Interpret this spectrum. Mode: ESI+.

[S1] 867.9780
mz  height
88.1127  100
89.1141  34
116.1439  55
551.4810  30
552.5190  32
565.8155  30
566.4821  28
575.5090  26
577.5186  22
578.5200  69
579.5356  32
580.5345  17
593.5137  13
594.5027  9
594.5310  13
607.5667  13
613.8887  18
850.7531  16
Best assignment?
Small ions: 116.1439 C7H18N+, 88.1127 C5H14N+. It comes off at 10.0 min.

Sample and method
Method: positive mode
Run type: pooled QC
Data set: Metabolomics Workbench ST000674 - GNPS - Bmal1-ethanol based diet and liver injury
